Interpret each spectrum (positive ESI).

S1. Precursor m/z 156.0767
  m/z: 93.044; Int: 105 C5H5N2+
  m/z: 97.029; Int: 32 C5H5O2+
  m/z: 100.026; Int: 46
  m/z: 110.071; Int: 513 C5H8N3+
  m/z: 111.075; Int: 60
  m/z: 112.005; Int: 32
  m/z: 113.073; Int: 34
  m/z: 115.087; Int: 32
  m/z: 118.030; Int: 75
  m/z: 119.016; Int: 41
  m/z: 128.023; Int: 68
  m/z: 135.049; Int: 34
  m/z: 137.073; Int: 34
  m/z: 138.031; Int: 40
  m/z: 139.000; Int: 103
  m/z: 141.035; Int: 41
  m/z: 143.025; Int: 34
  m/z: 156.076; Int: 999 C6H10N3O2+ (precursor)
ID: Likely formula C6H9N3O2 ([M+H]+, ion C6H10N3O2+). Estimated probability 0.78. Retention 0.3 min.
Structure candidates for C6H9N3O2 [M+H]+, most likely first: 34% histidine, NC(Cc1c[nH]cn1)C(=O)O; 66% something else

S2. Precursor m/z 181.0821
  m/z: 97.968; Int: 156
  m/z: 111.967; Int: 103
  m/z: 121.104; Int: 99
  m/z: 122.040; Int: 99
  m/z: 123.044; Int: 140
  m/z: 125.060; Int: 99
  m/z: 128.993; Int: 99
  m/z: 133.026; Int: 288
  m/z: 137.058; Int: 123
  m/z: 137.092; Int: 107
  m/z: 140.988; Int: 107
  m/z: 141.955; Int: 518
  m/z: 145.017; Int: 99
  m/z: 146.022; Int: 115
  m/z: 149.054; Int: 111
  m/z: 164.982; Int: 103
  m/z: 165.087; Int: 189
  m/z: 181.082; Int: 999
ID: Tentative composition C8H14NaO3+. This ion alone may not settle the call. Retention 1.5 min.

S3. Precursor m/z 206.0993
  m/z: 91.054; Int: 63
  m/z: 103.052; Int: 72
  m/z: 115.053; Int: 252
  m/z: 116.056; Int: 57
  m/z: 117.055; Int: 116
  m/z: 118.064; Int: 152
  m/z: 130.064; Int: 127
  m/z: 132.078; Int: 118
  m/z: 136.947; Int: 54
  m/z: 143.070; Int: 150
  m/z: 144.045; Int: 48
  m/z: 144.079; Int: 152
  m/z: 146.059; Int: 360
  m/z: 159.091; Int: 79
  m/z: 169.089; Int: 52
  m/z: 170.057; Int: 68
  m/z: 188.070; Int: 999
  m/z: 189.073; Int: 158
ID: [M+H]+ of C11H12N2O2, probably Tryptophan, NC(Cc1c[nH]c2ccccc12)C(=O)O. What was isolated is the M+1 isotope of that ion. Estimated probability 0.72. Retention 0.9 min.

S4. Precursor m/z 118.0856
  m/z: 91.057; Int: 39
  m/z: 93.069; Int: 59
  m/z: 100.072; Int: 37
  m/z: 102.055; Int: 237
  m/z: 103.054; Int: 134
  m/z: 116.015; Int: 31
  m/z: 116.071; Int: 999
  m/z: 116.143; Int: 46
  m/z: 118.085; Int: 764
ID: Composition C5H12NO2+; not identified further. Retention 0.3 min.

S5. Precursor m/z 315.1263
  m/z: 105.034; Int: 412 C7H5O+ benzoyl
  m/z: 106.038; Int: 47
  m/z: 106.054; Int: 55
  m/z: 131.070; Int: 43 C6H11O3+
  m/z: 134.066; Int: 48
  m/z: 137.029; Int: 41
  m/z: 142.109; Int: 43
  m/z: 145.013; Int: 43 C5H5O5+
  m/z: 149.036; Int: 43
  m/z: 149.059; Int: 999 C9H9O2+ (*CCOC(=O)c1ccccc1)
  m/z: 150.062; Int: 168
  m/z: 157.081; Int: 59
  m/z: 170.077; Int: 43
  m/z: 196.875; Int: 38
  m/z: 201.102; Int: 41
  m/z: 207.175; Int: 38
  m/z: 212.998; Int: 39
  m/z: 215.023; Int: 38
ID: [M+H]+ of C18H18O5, probably Diethylene glycol dibenzoate, O=C(OCCOCCOC(=O)c1ccccc1)c1ccccc1. Estimated probability 0.85. Retention 1.3 min.
Structure candidates for C18H18O5 [M+H]+, most likely first: 85% Diethylene glycol dibenzoate, O=C(OCCOCCOC(=O)c1ccccc1)c1ccccc1; 15% something else

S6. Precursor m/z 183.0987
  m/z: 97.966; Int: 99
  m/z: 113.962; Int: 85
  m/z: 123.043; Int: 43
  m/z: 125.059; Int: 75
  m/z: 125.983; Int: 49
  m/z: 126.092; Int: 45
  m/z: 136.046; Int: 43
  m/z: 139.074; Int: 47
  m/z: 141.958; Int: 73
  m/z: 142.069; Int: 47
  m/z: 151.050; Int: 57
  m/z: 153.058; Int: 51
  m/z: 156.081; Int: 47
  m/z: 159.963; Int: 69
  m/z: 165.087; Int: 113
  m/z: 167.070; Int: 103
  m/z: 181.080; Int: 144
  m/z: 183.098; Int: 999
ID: Tentative composition C6H11N6O+. This spectrum alone may not be enough to confirm it. Retention 1.1 min.

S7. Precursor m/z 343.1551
  m/z: 78.080; Int: 30
  m/z: 105.033; Int: 592 C7H5O+
  m/z: 106.037; Int: 50
  m/z: 108.022; Int: 27
  m/z: 120.083; Int: 45
  m/z: 141.087; Int: 32
  m/z: 163.074; Int: 999 C10H11O2+
  m/z: 164.078; Int: 136
  m/z: 166.084; Int: 30
  m/z: 171.116; Int: 27
  m/z: 178.132; Int: 31
  m/z: 185.992; Int: 27
  m/z: 211.117; Int: 29
  m/z: 216.972; Int: 30
  m/z: 235.994; Int: 27
  m/z: 275.154; Int: 30
  m/z: 309.201; Int: 39
  m/z: 328.065; Int: 30
ID: Tentatively Di(propylene glycol) dibenzoate, CC(COCC(C)OC(=O)c1ccccc1)OC(=O)c1ccccc1 or a related isomer (C20H22O5, [M+H]+). This scan alone may not settle the call. Estimated probability 0.66. Retention 0.6 min.
Structure candidates for C20H22O5 [M+H]+, most likely first: 42% Di(propylene glycol) dibenzoate, CC(COCC(C)OC(=O)c1ccccc1)OC(=O)c1ccccc1; 6% 3-(3-benzoyloxypropoxy)propyl benzoate, O=C(OCCCOCCCOC(=O)c1ccccc1)c1ccccc1; 6% 2-(2-benzoyloxypropoxy)propyl benzoate, CC(COC(=O)c1ccccc1)OCC(C)OC(=O)c1ccccc1; 46% something else

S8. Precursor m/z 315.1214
  m/z: 105.034; Int: 353 C7H5O+ benzoyl
  m/z: 106.038; Int: 63
  m/z: 111.853; Int: 39
  m/z: 131.088; Int: 37
  m/z: 141.094; Int: 28
  m/z: 149.059; Int: 999 C9H9O2+ (*CCOC(=O)c1ccccc1)
  m/z: 150.062; Int: 144
  m/z: 237.033; Int: 39
  m/z: 241.004; Int: 28
  m/z: 255.230; Int: 33
  m/z: 271.256; Int: 30
  m/z: 279.232; Int: 28
ID: [M+H]+ of C18H18O5, probably Diethylene glycol dibenzoate, O=C(OCCOCCOC(=O)c1ccccc1)c1ccccc1. This scan alone may not settle the call. Estimated probability 0.77. Retention 0.0 min.
Structure candidates for C18H18O5 [M+H]+, most likely first: 77% Diethylene glycol dibenzoate, O=C(OCCOCCOC(=O)c1ccccc1)c1ccccc1; 23% something else

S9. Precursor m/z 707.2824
  m/z: 105.035; Int: 80 C7H5O+
  m/z: 164.071; Int: 76
  m/z: 191.050; Int: 80
  m/z: 199.094; Int: 123
  m/z: 237.088; Int: 86
  m/z: 254.040; Int: 86
  m/z: 262.997; Int: 70
  m/z: 277.037; Int: 73
  m/z: 283.125; Int: 80
  m/z: 285.029; Int: 76
  m/z: 291.085; Int: 70
  m/z: 345.167; Int: 80
  m/z: 365.134; Int: 999
  m/z: 366.133; Int: 269
  m/z: 366.732; Int: 70
  m/z: 367.227; Int: 80
  m/z: 490.963; Int: 73
  m/z: 570.083; Int: 76
ID: Tentative composition C40H44NaO10+. This ion alone may not settle the call. Estimated probability 0.58. Retention 0.5 min.

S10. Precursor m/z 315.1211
  m/z: 105.032; Int: 487 C7H5O+ benzoyl
  m/z: 106.035; Int: 37
  m/z: 109.097; Int: 44
  m/z: 113.981; Int: 40
  m/z: 149.059; Int: 999 C9H9O2+ (*CCOC(=O)c1ccccc1)
  m/z: 150.062; Int: 235
  m/z: 191.047; Int: 37
  m/z: 219.106; Int: 34
  m/z: 231.032; Int: 37
  m/z: 239.067; Int: 39
  m/z: 240.024; Int: 37
  m/z: 245.015; Int: 47
  m/z: 247.886; Int: 35
  m/z: 253.154; Int: 39
  m/z: 274.010; Int: 42
  m/z: 275.045; Int: 37
  m/z: 276.022; Int: 37
  m/z: 313.130; Int: 40
ID: [M+H]+ of C18H18O5, probably Diethylene glycol dibenzoate, O=C(OCCOCCOC(=O)c1ccccc1)c1ccccc1. This scan alone may not settle the call. Estimated probability 0.83. Retention 1.6 min.
Structure candidates for C18H18O5 [M+H]+, most likely first: 83% Diethylene glycol dibenzoate, O=C(OCCOCCOC(=O)c1ccccc1)c1ccccc1; 17% something else

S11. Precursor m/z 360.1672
  m/z: 105.032; Int: 245 C7H5O+
  m/z: 106.040; Int: 29
  m/z: 107.086; Int: 24
  m/z: 163.074; Int: 999 C10H11O2+
  m/z: 163.120; Int: 22
  m/z: 164.079; Int: 241
  m/z: 275.012; Int: 21
  m/z: 317.882; Int: 28
  m/z: 343.152; Int: 25
ID: Likely formula C16H22O8 ([M+NH4]+, ion C16H26NO8+). This scan alone may not settle the call. Estimated probability 0.72. Retention 0.1 min.

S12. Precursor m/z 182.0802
  m/z: 91.055; Int: 110 C7H7+ benzyl/tropylium
  m/z: 95.050; Int: 71 C6H7O+ (*c1ccc(O)cc1)
  m/z: 97.971; Int: 41
  m/z: 99.939; Int: 45
  m/z: 109.067; Int: 42
  m/z: 119.048; Int: 174 C8H7O+
  m/z: 123.043; Int: 205 C7H7O2+
  m/z: 129.049; Int: 41
  m/z: 136.075; Int: 999 C8H10NO+ tyrosine immonium
  m/z: 137.077; Int: 62
  m/z: 145.048; Int: 99
  m/z: 147.042; Int: 102 C9H7O2+
  m/z: 163.046; Int: 73
  m/z: 165.054; Int: 871 C9H9O3+
  m/z: 166.057; Int: 136
  m/z: 170.009; Int: 45
  m/z: 180.099; Int: 99
  m/z: 182.080; Int: 777 C9H12NO3+ (precursor)
ID: [M+H]+ of C9H11NO3, probably Tyrosine, NC(Cc1ccc(O)cc1)C(=O)O. Likely class: Carboxylic acids and derivatives. Estimated probability 0.90. Retention 0.3 min.
Structure candidates for C9H11NO3 [M+H]+, most likely first: 90% Tyrosine, NC(Cc1ccc(O)cc1)C(=O)O; 10% something else

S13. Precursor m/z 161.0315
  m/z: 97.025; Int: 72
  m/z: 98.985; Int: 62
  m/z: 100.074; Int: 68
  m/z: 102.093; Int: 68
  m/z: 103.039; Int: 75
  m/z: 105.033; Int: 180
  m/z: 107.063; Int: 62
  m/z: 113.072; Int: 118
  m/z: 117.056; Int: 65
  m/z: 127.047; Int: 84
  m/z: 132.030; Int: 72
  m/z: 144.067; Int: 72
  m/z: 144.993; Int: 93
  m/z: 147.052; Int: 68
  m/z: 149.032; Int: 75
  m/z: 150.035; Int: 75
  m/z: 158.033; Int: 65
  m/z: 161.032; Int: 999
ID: Tentative composition C6H6N2NaO2+. This ion alone may not settle the call. Retention 0.3 min.

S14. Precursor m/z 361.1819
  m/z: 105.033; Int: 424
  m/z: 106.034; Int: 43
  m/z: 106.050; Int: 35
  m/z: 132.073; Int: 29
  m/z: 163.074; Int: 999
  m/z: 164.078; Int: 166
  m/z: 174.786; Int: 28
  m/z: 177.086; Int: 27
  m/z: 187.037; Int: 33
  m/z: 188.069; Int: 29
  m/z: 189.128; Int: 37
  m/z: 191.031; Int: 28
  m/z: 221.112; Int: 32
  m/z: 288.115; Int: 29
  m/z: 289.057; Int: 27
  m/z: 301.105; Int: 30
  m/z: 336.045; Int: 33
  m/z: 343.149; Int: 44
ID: Tentative composition C20H26NO5+. What was isolated is the M+1 isotope of that ion. Estimated probability 0.52. Retention 0.8 min.

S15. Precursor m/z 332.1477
  m/z: 97.060; Int: 34
  m/z: 105.033; Int: 312 C7H5O+
  m/z: 107.065; Int: 34
  m/z: 114.102; Int: 40
  m/z: 117.064; Int: 37
  m/z: 130.086; Int: 43
  m/z: 132.119; Int: 40
  m/z: 149.059; Int: 999 C9H9O2+
  m/z: 150.061; Int: 119
  m/z: 151.063; Int: 32
  m/z: 173.048; Int: 40
  m/z: 179.970; Int: 42
  m/z: 191.053; Int: 34
  m/z: 206.083; Int: 53
  m/z: 209.111; Int: 37
  m/z: 237.223; Int: 42
  m/z: 271.030; Int: 37
  m/z: 307.099; Int: 42
ID: Tentatively Diethylene glycol dibenzoate, O=C(OCCOCCOC(=O)c1ccccc1)c1ccccc1 or a related isomer (C18H18O5, [M+NH4]+). Estimated probability 0.54. Retention 1.2 min.
Structure candidates for C18H18O5 [M+NH4]+, most likely first: 45% Diethylene glycol dibenzoate, O=C(OCCOCCOC(=O)c1ccccc1)c1ccccc1; 55% something else

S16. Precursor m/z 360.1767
  m/z: 105.032; Int: 234 C7H5O+
  m/z: 106.037; Int: 49
  m/z: 157.082; Int: 21
  m/z: 163.074; Int: 999 C10H11O2+
  m/z: 164.078; Int: 165
  m/z: 183.098; Int: 22
  m/z: 341.182; Int: 21
ID: [M+NH4]+ of C20H22O5; probably Di(propylene glycol) dibenzoate, CC(COCC(C)OC(=O)c1ccccc1)OC(=O)c1ccccc1 or a near isomer. Likely class: Benzene and substituted derivatives. Estimated probability 0.81. Retention 1.0 min.
Structure candidates for C20H22O5 [M+NH4]+, most likely first: 31% Di(propylene glycol) dibenzoate, CC(COCC(C)OC(=O)c1ccccc1)OC(=O)c1ccccc1; 14% 2-(2-benzoyloxypropoxy)propyl benzoate, CC(COC(=O)c1ccccc1)OCC(C)OC(=O)c1ccccc1; 6% 2-(1-benzoyloxypropan-2-yloxy)propyl benzoate, CC(COC(=O)c1ccccc1)OC(C)COC(=O)c1ccccc1; 4% 3-(3-benzoyloxypropoxy)propyl benzoate, O=C(OCCCOCCCOC(=O)c1ccccc1)c1ccccc1; 45% something else

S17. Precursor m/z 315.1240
  m/z: 105.032; Int: 174 C7H5O+ benzoyl
  m/z: 106.035; Int: 50
  m/z: 134.052; Int: 28
  m/z: 139.077; Int: 25
  m/z: 149.059; Int: 999 C9H9O2+ (*CCOC(=O)c1ccccc1)
  m/z: 150.062; Int: 197
  m/z: 155.106; Int: 31
  m/z: 157.079; Int: 63
  m/z: 158.076; Int: 25
  m/z: 164.076; Int: 28
  m/z: 165.005; Int: 27
  m/z: 177.091; Int: 42 C11H13O2+
  m/z: 184.050; Int: 27
  m/z: 185.087; Int: 33
  m/z: 211.117; Int: 33
  m/z: 233.010; Int: 25
  m/z: 256.094; Int: 33
  m/z: 292.284; Int: 27
ID: [M+H]+ of C18H18O5, probably Diethylene glycol dibenzoate, O=C(OCCOCCOC(=O)c1ccccc1)c1ccccc1. This scan alone may not settle the call. Estimated probability 0.79. Retention 0.8 min.
Structure candidates for C18H18O5 [M+H]+, most likely first: 79% Diethylene glycol dibenzoate, O=C(OCCOCCOC(=O)c1ccccc1)c1ccccc1; 21% something else

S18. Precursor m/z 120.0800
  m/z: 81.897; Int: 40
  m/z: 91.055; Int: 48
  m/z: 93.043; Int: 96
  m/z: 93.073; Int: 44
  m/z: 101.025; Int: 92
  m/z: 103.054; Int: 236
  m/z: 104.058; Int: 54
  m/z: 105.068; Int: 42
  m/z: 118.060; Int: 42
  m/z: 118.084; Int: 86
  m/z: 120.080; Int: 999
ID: Composition C8H10N+; not identified further. Retention 0.4 min.

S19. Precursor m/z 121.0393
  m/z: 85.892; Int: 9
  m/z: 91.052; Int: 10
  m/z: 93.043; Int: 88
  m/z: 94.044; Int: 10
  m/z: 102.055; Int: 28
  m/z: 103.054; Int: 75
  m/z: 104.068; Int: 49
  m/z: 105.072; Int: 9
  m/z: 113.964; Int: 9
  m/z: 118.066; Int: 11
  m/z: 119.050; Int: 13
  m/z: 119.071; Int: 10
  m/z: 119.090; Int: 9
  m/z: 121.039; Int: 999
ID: Tentative composition C6H5N2O+. May be an in-source fragment. Retention 0.3 min.

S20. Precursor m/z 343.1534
  m/z: 105.033; Int: 373 C7H5O+
  m/z: 106.034; Int: 55
  m/z: 143.073; Int: 27
  m/z: 163.074; Int: 999 C10H11O2+
  m/z: 164.079; Int: 163
  m/z: 165.078; Int: 50
  m/z: 184.029; Int: 26
  m/z: 211.122; Int: 26
  m/z: 233.081; Int: 30
  m/z: 277.060; Int: 38
  m/z: 341.281; Int: 26
ID: [M+H]+ of C20H22O5; probably Di(propylene glycol) dibenzoate, CC(COCC(C)OC(=O)c1ccccc1)OC(=O)c1ccccc1 or a near isomer. Likely class: Benzene and substituted derivatives. Estimated probability 0.84. Retention 0.0 min.
Structure candidates for C20H22O5 [M+H]+, most likely first: 30% Di(propylene glycol) dibenzoate, CC(COCC(C)OC(=O)c1ccccc1)OC(=O)c1ccccc1; 11% 2-(2-benzoyloxypropoxy)propyl benzoate, CC(COC(=O)c1ccccc1)OCC(C)OC(=O)c1ccccc1; 10% 3-(3-benzoyloxypropoxy)propyl benzoate, O=C(OCCCOCCCOC(=O)c1ccccc1)c1ccccc1; 9% 2-(1-benzoyloxypropan-2-yloxy)propyl benzoate, CC(COC(=O)c1ccccc1)OC(C)COC(=O)c1ccccc1; 40% something else

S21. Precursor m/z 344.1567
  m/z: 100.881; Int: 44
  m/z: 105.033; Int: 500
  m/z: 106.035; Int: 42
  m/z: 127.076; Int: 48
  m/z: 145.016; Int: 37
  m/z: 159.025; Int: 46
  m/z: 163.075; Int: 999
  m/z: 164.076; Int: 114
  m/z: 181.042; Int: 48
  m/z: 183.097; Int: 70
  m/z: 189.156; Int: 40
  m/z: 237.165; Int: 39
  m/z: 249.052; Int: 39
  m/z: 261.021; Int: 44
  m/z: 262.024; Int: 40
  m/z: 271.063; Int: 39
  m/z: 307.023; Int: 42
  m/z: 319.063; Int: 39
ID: Tentatively Di(propylene glycol) dibenzoate, CC(COCC(C)OC(=O)c1ccccc1)OC(=O)c1ccccc1 or a related isomer (C20H22O5, [M+H]+). What was isolated is the M+1 isotope of that ion. Estimated probability 0.65. Retention 1.6 min.

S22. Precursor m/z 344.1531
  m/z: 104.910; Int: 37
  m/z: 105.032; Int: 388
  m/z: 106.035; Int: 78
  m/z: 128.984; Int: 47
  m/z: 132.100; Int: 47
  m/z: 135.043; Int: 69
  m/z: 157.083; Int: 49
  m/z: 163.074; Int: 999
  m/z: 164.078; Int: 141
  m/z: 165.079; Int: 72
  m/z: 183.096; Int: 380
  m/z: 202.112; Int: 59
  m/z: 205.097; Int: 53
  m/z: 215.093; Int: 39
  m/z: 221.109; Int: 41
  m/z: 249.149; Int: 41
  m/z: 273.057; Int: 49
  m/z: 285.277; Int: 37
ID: Tentative composition C20H23O5+. What was isolated is the M+1 isotope of that ion. Estimated probability 0.62. Retention 1.0 min.

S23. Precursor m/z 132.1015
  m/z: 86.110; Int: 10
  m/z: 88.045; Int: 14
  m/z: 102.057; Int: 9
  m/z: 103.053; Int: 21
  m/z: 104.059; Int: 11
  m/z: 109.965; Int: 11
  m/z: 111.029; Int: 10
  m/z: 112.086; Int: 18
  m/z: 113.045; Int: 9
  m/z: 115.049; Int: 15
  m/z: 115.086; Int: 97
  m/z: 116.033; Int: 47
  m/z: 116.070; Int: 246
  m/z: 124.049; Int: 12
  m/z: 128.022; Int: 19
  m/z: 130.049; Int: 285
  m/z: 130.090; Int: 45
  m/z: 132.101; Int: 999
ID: Composition C6H14NO2+; not identified further. This scan alone may not settle the call. Retention 0.3 min.

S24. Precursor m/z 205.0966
  m/z: 115.049; Int: 36
  m/z: 118.065; Int: 107 C8H8N+ (*c1c[nH]c2ccccc12)
  m/z: 119.067; Int: 38
  m/z: 127.085; Int: 27
  m/z: 130.065; Int: 56 C9H8N+ indolylmethyl (quinolinium)
  m/z: 142.061; Int: 76
  m/z: 143.071; Int: 124
  m/z: 144.047; Int: 28
  m/z: 144.082; Int: 31
  m/z: 146.060; Int: 192 C9H8NO+
  m/z: 159.091; Int: 125 C10H11N2+ tryptophan immonium
  m/z: 170.056; Int: 43
  m/z: 188.036; Int: 30
  m/z: 188.069; Int: 999 C11H10NO2+
  m/z: 189.072; Int: 187
  m/z: 190.076; Int: 28
  m/z: 203.051; Int: 38
  m/z: 205.095; Int: 323 C11H13N2O2+ (precursor)
ID: [M+H]+ of C11H12N2O2, probably Tryptophan, NC(Cc1c[nH]c2ccccc12)C(=O)O. Estimated probability 0.79. Retention 0.6 min.
Structure candidates for C11H12N2O2 [M+H]+, most likely first: 79% Tryptophan, NC(Cc1c[nH]c2ccccc12)C(=O)O; 21% something else

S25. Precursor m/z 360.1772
  m/z: 105.033; Int: 120 C7H5O+
  m/z: 106.035; Int: 21
  m/z: 163.074; Int: 999 C10H11O2+
  m/z: 164.076; Int: 102
  m/z: 199.056; Int: 33
ID: [M+NH4]+ of C20H22O5; probably Di(propylene glycol) dibenzoate, CC(COCC(C)OC(=O)c1ccccc1)OC(=O)c1ccccc1 or a near isomer. Likely class: Benzene and substituted derivatives. Estimated probability 0.80. Retention 1.6 min.
Structure candidates for C20H22O5 [M+NH4]+, most likely first: 30% Di(propylene glycol) dibenzoate, CC(COCC(C)OC(=O)c1ccccc1)OC(=O)c1ccccc1; 14% 2-(2-benzoyloxypropoxy)propyl benzoate, CC(COC(=O)c1ccccc1)OCC(C)OC(=O)c1ccccc1; 6% 2-(1-benzoyloxypropan-2-yloxy)propyl benzoate, CC(COC(=O)c1ccccc1)OC(C)COC(=O)c1ccccc1; 4% 3-(3-benzoyloxypropoxy)propyl benzoate, O=C(OCCCOCCCOC(=O)c1ccccc1)c1ccccc1; 46% something else

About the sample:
Source: Homo sapiens
MS platform: maXis
Sample metadata: material: skin swab
Data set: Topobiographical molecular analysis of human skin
